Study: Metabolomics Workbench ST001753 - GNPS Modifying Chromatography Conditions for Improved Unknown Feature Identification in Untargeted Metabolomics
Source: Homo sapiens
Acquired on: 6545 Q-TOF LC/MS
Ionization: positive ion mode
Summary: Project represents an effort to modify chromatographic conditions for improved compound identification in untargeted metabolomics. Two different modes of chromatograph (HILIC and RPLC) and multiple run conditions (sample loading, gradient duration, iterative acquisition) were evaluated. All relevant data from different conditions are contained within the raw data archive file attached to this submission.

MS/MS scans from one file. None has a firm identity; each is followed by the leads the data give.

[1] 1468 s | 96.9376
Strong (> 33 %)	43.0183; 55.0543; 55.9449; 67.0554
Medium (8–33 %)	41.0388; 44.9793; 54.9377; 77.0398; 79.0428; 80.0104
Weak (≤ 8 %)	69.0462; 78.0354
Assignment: No formula scored well. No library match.

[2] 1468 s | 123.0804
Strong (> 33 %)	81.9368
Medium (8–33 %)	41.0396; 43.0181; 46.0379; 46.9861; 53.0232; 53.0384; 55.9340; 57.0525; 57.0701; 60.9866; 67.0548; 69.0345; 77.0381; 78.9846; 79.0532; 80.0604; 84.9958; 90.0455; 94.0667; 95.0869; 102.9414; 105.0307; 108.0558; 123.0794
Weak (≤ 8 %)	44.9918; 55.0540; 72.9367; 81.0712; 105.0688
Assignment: Ion formula probably C8H11O+. This spectrum alone may not be enough to confirm it. Much of the strong signal is not assigned to this ion.

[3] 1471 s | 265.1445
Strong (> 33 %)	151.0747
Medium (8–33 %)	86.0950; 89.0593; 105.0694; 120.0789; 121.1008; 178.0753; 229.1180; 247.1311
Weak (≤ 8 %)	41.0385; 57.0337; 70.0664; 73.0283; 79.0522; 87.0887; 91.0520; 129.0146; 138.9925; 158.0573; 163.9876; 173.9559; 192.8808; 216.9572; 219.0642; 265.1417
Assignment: By mass alone: 121.1008 C9H13+, 105.0694 C8H9+, 89.0593 C4H9O2+, 73.0283 C3H5O2+, 41.0385 C3H5+. No formula scored well. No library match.

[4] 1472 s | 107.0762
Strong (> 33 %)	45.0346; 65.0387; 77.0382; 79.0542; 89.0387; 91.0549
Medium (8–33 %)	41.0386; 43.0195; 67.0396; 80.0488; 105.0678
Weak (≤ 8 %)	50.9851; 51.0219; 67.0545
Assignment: No formula scored well. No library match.

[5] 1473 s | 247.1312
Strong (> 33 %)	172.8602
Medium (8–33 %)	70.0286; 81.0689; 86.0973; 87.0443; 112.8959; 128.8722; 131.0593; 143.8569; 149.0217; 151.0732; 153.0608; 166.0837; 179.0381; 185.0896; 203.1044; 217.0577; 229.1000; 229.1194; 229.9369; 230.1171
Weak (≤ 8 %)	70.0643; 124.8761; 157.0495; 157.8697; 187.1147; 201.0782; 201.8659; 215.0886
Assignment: By mass alone: 87.0443 C4H7O2+, 81.0689 C6H9+, 70.0286 C3H4NO+. No formula scored well. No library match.

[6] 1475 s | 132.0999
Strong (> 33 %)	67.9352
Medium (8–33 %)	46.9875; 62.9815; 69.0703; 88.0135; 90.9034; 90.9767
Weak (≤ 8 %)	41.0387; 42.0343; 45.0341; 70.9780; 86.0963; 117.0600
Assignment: By mass alone: 86.0963 C5H12N+. No formula scored well. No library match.

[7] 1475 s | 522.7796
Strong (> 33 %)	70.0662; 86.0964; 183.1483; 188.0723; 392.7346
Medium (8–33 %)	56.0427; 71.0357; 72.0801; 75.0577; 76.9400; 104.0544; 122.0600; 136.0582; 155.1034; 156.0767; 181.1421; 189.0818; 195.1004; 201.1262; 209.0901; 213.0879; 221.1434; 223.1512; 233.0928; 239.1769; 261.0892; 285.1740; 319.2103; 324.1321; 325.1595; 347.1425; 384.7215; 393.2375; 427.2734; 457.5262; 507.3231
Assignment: By mass alone: 122.0600 C7H8NO+, 86.0964 C5H12N+, 72.0801 C4H10N+. No formula scored well. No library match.

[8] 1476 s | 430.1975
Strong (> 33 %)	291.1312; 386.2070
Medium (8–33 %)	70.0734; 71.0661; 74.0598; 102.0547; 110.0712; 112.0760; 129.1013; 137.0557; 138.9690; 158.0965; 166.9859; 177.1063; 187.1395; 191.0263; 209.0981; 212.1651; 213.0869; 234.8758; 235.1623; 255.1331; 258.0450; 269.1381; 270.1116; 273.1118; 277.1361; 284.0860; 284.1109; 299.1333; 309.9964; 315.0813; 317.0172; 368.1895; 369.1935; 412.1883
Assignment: Losses from the precursor: H2O to 412.1883, CO2 to 386.2070. By mass alone: 158.0965 C11H12N+, 112.0760 C6H10NO+, 110.0712 C5H8N3+, 102.0547 C4H8NO2+, 74.0598 C3H8NO+. No formula scored well. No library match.
